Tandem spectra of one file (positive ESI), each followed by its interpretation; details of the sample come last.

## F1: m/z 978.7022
165.1218 (5), 283.2637 (100, C18H35O2+), 284.2647 (28), 303.2414 (5), 311.2896 (6, C20H39O2+), 340.3872 (6), 439.3302 (6), 457.3514 (5), 545.3462 (5), 559.2891 (54, C24H48O12P+), 560.2913 (15), 592.6916 (5), 961.6517 (10), 978.6956 (78, C52H101NO13P+ precursor)
Tentatively the lipid PI 43:2 (C52H97O13P, [M+NH4]+). Eluted at 446 s.

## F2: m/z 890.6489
133.0861 (2), 283.2636 (100, C18H35O2+), 284.2671 (21), 285.2659 (3), 463.3064 (2), 485.3029 (2), 559.2751 (3), 803.5127 (4), 873.6168 (5, C48H90O11P+), 874.6138 (4, C47H89NO11P+), 887.6140 (2), 888.5651 (2), 890.6408 (81, C48H93NO11P+ precursor)
Ion formula probably C48H93NO11P+. Eluted at 447 s.

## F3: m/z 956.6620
99.0438 (7, C5H7O2+), 137.1119 (5), 285.1530 (5, C11H25O8+), 309.2780 (100), 310.2828 (29), 311.2791 (6), 495.3481 (6), 497.3616 (6), 529.3467 (5), 603.3125 (6), 679.3712 (6), 939.6201 (19, C50H93NaO12P+), 940.6194 (5, C49H92NNaO12P+), 956.6514 (97, C50H96NNaO12P+ precursor)
Ion formula probably C50H96NNaO12P+. This ion alone may not settle the call. Eluted at 450 s.

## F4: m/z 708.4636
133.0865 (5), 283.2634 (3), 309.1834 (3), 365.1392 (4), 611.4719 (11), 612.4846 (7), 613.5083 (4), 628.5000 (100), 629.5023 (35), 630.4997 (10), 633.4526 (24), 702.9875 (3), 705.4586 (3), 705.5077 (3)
Ion formula probably C34H71KNO11+. This ion alone may not settle the call. Eluted at 453 s.

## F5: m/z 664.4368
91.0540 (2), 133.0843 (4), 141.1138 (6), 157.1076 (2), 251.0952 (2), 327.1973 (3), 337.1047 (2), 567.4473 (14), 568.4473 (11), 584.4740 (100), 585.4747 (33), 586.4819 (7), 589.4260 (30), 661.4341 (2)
Ion formula probably C30H66NO12S+. Eluted at 453 s.

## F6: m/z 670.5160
177.1098 (8, C8H17O4+), 199.1691 (5, C12H23O2+), 283.2638 (100, C18H35O2+), 284.2674 (22), 285.2747 (6, C18H37O2+), 311.2944 (4), 337.1068 (4), 415.3459 (5), 589.4276 (69, C32H61O9+), 590.4319 (19), 653.4812 (13, C34H69O11+), 654.4892 (6), 667.9777 (5), 670.5063 (43, C34H72NO11+ precursor)
Likely formula C34H68O11 ([M+NH4]+, ion C34H72NO11+). This scan alone may not settle the call. Eluted at 454 s.
Chance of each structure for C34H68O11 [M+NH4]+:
- CCCCCCCCCCCCCCCC(=O)OCCOCCOCCOCCOCCOCCOCCOCCOCCO: 49%
- other: 51%

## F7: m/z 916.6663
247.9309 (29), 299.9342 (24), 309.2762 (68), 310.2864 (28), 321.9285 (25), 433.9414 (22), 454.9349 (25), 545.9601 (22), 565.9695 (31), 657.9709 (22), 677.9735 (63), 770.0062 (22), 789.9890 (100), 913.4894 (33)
Ion formula probably C50H95NO11P+. This ion alone may not settle the call. Some main peaks are unassigned, so the spectrum may be mixed. Eluted at 456 s.

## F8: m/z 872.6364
97.1064 (7), 133.0832 (9), 225.0726 (7, C11H13O5+), 309.2783 (85, C20H37O2+), 310.2851 (21), 441.2259 (20), 485.2544 (9, C21H41O12+), 486.2562 (8, C20H40NO12+), 513.3640 (7, C25H53O10+), 856.6044 (9), 868.4744 (8), 869.4866 (14), 870.6036 (11), 872.6303 (100, C44H90NO15+ precursor)
Likely formula C44H86O15 ([M+NH4]+, ion C44H90NO15+). This scan alone may not settle the call. Eluted at 457 s.
Chance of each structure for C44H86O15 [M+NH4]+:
- CCCCCCCCC=CCCCCCCCC(=O)OCCOCCOCCOCCOCCOCCOCCOCCOCCOCCOCCOCCOCCO (in silico): 14%
- other: 86%

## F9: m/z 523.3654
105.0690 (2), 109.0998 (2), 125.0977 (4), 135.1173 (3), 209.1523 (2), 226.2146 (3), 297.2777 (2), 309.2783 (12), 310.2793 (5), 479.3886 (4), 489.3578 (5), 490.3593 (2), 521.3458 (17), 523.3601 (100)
Composition C28H52NaO7+; not identified further. This ion alone may not settle the call. Eluted at 466 s.

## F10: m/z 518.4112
227.1276 (61, C12H19O4+), 228.1300 (20), 239.2396 (9), 243.1216 (10, C12H19O5+), 245.1390 (100, C12H21O5+), 246.1402 (15), 309.2812 (12), 313.2739 (69, C19H37O3+), 314.2767 (14), 479.2382 (8), 481.3509 (10), 483.3669 (46, C28H51O6+), 484.3718 (18), 515.3709 (6)
Ion formula probably C28H56NO7+. Eluted at 467 s.

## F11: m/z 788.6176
117.0958 (2), 133.0858 (3), 177.1101 (2), 221.1411 (2), 265.1659 (2), 357.3381 (2), 485.2973 (2), 691.4948 (3), 771.5804 (8, C44H84O8P+), 771.6902 (2), 772.5910 (5), 773.5865 (3), 774.6078 (2), 788.6106 (100, C44H87NO8P+ precursor)
Tentatively the lipid PC 36:1 (C44H86NO8P, [M+H]+). This scan alone may not settle the call. Eluted at 470 s.

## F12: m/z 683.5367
111.0803 (16, C7H11O+), 133.0858 (69, C6H13O3+), 177.1127 (50, C8H17O4+), 221.1391 (21, C10H21O5+), 225.2593 (19), 265.1651 (27, C12H25O6+), 283.1754 (16, C12H27O7+), 309.1826 (15, C21H25O2+), 311.2998 (18), 313.3076 (47, C20H41O2+), 357.3322 (26, C22H45O3+), 358.3436 (16), 459.2793 (28, C20H43O11+), 683.5296 (100, C36H75O11+ precursor)
Ion formula probably C36H75O11+. Eluted at 474 s.
Chance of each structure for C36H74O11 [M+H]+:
- CCCCCCCCCCCCCCCCOCCOCCOCCOCCOCCOCCOCCOCCOCCOCCO: 43%
- other: 57%

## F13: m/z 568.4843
133.0867 (20), 177.1123 (12), 221.1378 (7), 225.2591 (4, C16H33+), 265.1595 (5), 313.3109 (11), 314.3130 (5), 327.2015 (13, C14H31O8+), 328.2031 (5), 357.3363 (13), 551.4521 (94, C30H63O8+), 552.4546 (34), 553.4554 (10), 568.4777 (100, C30H66NO8+ precursor)
[M+NH4]+ of C30H62O8; a weak lead is CCCCCCCCCCCCCCCCOCCOCCOCCOCCOCCOCCOCCO or something close to it. Likely class: Organooxygen compounds. Eluted at 477 s.
Chance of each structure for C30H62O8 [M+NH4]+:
- CCCCCCCCCCCCCCCCOCCOCCOCCOCCOCCOCCOCCO: 50%
- CCCCCCCCC(CCCCCC)COCCOCCOCCOCCOCCOCCOCCO: 4%
- other: 46%

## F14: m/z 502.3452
107.0854 (5, C8H11+), 133.0847 (10, C6H13O3+), 175.0275 (4), 177.1133 (5), 195.1231 (24, C8H19O5+), 311.2979 (5), 405.3574 (100, C23H49O5+), 406.3594 (14), 407.3633 (4), 422.3797 (8), 452.8358 (4), 499.3646 (4), 500.3352 (4), 500.3861 (4)
[M+NH4]+ of C23H48O8S; a weak lead is CCCCCCCCCCCCCCCOCCOCCOCCOCCOS(=O)(=O)O or something close to it. Eluted at 479 s.
Chance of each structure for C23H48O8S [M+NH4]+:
- CCCCCCCCCCCCCCCOCCOCCOCCOCCOS(=O)(=O)O: 50%
- other: 50%

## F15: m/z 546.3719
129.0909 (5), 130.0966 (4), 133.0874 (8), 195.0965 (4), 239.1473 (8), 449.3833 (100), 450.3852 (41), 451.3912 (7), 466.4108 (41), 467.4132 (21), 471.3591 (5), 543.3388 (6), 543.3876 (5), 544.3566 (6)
[M+NH4]+ of C25H52O9S; a weak lead is CCCCCCCCCCCCCCCOCCOCCOCCOCCOCCOS(=O)(=O)O or something close to it. Eluted at 482 s.

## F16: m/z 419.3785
99.1209 (5), 107.0724 (8), 117.0910 (5, C6H13O2+), 133.0864 (44), 151.0978 (15), 155.1781 (6, C11H23+), 177.1135 (17), 195.1233 (100, C8H19O5+), 195.1714 (5, C13H23O+), 196.1279 (15), 225.2592 (7), 313.3090 (5, C20H41O2+), 357.3409 (6), 419.3730 (68, C24H51O5+ precursor)
[M+H]+ of C24H50O5; a weak lead is 2-[2-[2-(2-hexadecoxyethoxy)ethoxy]ethoxy]ethanol, CCCCCCCCCCCCCCCCOCCOCCOCCOCCO or something close to it. Likely class: Organooxygen compounds. Eluted at 483 s.
Chance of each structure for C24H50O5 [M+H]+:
- 2-[2-[2-(2-hexadecoxyethoxy)ethoxy]ethoxy]ethanol, CCCCCCCCCCCCCCCCOCCOCCOCCOCCO: 55%
- other: 45%

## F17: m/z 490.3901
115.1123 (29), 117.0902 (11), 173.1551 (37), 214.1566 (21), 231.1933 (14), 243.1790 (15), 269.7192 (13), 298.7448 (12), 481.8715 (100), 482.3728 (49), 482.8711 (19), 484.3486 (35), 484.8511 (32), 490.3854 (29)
Ion formula probably C30H52NO4+. This scan alone may not settle the call. Some main peaks are unassigned, so the spectrum may be mixed. Eluted at 484 s.

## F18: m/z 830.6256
133.0875 (3), 227.2004 (6, C14H27O2+), 283.2591 (2), 311.2954 (86, C20H39O2+), 312.2981 (23), 369.4290 (2), 397.3281 (2), 443.3751 (3), 497.3688 (3), 499.3681 (2), 813.5884 (9, C42H85O14+), 814.5892 (3), 827.5964 (2), 830.6201 (100, C42H88NO14+ precursor)
[M+NH4]+ of C42H84O14; a weak lead is CCCCCCCCCCCCCCCCCC(=O)OCCOCCOCCOCCOCCOCCOCCOCCOCCOCCOCCOCCO or something close to it. This scan alone may not settle the call. Eluted at 484 s.
Chance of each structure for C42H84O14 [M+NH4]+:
- CCCCCCCCCCCCCCCCCC(=O)OCCOCCOCCOCCOCCOCCOCCOCCOCCOCCOCCOCCO: 57%
- other: 43%

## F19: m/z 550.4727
133.0866 (20), 177.1119 (12), 221.1366 (9), 283.1742 (17, C12H27O7+), 284.1805 (8), 339.3233 (14), 383.3593 (9), 467.4177 (13), 471.3653 (65), 472.3663 (30), 533.4405 (100, C30H61O7+), 534.4437 (37), 535.4391 (9), 550.4716 (66)
Ion formula probably C30H64NO7+. This scan alone may not settle the call. Eluted at 486 s.
Chance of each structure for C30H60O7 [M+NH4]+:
- CCCCCCCCC=CCCCCCCCCOCCOCCOCCOCCOCCOCCO: 34%
- other: 66%

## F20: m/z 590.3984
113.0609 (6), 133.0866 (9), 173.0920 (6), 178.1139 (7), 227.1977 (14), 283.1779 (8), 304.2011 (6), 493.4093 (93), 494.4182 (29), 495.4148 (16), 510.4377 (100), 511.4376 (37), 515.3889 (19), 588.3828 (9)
Ion formula probably C27H60NO10S+. This scan alone may not settle the call. Eluted at 486 s.

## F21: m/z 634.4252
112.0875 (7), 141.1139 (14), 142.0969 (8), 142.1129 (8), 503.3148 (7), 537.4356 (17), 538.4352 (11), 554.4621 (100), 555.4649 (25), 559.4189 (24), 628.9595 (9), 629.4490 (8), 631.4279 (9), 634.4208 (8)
Ion formula probably C29H64NO11S+. This scan alone may not settle the call. Eluted at 492 s.

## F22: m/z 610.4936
113.0629 (6), 121.1023 (9, C9H13+), 133.0845 (9), 135.1286 (7), 143.0839 (6, C11H11+), 195.0992 (6, C11H15O3+), 270.7029 (8), 311.2949 (100, C20H39O2+), 312.2951 (32), 313.2971 (6), 563.9254 (6), 593.4597 (22, C32H65O9+), 594.4641 (8), 610.4897 (60, C32H68NO9+ precursor)
Likely formula C32H64O9 ([M+NH4]+, ion C32H68NO9+). This scan alone may not settle the call. Eluted at 492 s.
Chance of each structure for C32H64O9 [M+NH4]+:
- CCCCCCCCCCCCCCCCCC(=O)OCCOCCOCCOCCOCCOCCOCCO: 41%
- other: 59%

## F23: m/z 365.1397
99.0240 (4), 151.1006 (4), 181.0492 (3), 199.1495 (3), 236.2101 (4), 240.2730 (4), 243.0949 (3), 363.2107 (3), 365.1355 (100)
Ion formula probably C22H21O5+. Possibly formed in the source. Eluted at 503 s.

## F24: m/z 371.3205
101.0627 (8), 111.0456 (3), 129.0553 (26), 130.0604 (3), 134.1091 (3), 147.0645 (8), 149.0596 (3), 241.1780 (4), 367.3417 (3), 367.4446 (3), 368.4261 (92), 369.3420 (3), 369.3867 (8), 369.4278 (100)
Composition C22H43O4+; not identified further. Some main peaks are unassigned, so the spectrum may be mixed. Eluted at 506 s.

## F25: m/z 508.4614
133.0851 (18), 177.1110 (12), 177.1290 (5), 239.1490 (21, C10H23O6+), 240.1517 (6), 299.2918 (4), 341.3450 (7), 385.3650 (4), 465.3725 (4), 485.8100 (4), 491.4300 (100, C28H59O6+), 492.4337 (36), 493.4405 (7), 508.4544 (6, C28H62NO6+ precursor)
Likely formula C28H58O6 ([M+NH4]+, ion C28H62NO6+). This scan alone may not settle the call. Eluted at 516 s.
Chance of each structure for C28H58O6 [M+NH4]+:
- 2-[2-[2-[2-(2-octadecoxyethoxy)ethoxy]ethoxy]ethoxy]ethanol, CCCCCCCCCCCCCCCCCCOCCOCCOCCOCCOCCO: 32%
- other: 68%

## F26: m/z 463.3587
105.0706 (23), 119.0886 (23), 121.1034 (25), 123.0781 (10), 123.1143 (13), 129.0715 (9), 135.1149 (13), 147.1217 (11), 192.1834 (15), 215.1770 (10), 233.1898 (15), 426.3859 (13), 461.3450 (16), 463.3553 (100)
Ion formula probably C32H47O2+. Eluted at 526 s.

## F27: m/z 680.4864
199.1650 (23), 251.0494 (32), 255.2350 (32), 327.0786 (65), 337.1084 (24), 365.1359 (34), 383.1425 (57, C22H24O4P+), 384.1475 (21), 439.2032 (55, C26H32O4P+), 440.2093 (34), 495.2672 (21, C30H40O4P+), 663.4517 (100, C42H64O4P+), 664.4603 (79), 665.4594 (18)
Likely Tris(2,4-di-tert-butylphenyl)phosphate, CC(C)(C)c1ccc(OP(=O)(Oc2ccc(C(C)(C)C)cc2C(C)(C)C)Oc2ccc(C(C)(C)C)cc2C(C)(C)C)c(C(C)(C)C)c1 (C42H63O4P, [M+NH4]+). Eluted at 527 s.
Chance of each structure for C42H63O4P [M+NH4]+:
- Tris(2,4-di-tert-butylphenyl)phosphate, CC(C)(C)c1ccc(OP(=O)(Oc2ccc(C(C)(C)C)cc2C(C)(C)C)Oc2ccc(C(C)(C)C)cc2C(C)(C)C)c(C(C)(C)C)c1: 80%
- other: 20%

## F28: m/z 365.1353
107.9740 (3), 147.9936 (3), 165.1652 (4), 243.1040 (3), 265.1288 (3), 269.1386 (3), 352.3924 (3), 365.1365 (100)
Ion formula probably C20H22NaO5+. This scan alone may not settle the call. Eluted at 527 s.

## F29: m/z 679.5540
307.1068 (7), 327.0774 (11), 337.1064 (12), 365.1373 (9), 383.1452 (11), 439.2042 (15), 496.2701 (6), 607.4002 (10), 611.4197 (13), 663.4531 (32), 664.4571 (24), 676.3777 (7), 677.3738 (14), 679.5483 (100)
Ion formula probably C39H76NaO7+. This ion alone may not settle the call. Eluted at 534 s.

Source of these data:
Species: Homo sapiens
Instrument: maXis
Study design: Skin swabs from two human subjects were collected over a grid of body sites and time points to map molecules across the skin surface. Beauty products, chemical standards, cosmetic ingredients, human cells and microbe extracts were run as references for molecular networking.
This injection: material: skin swab
Dataset: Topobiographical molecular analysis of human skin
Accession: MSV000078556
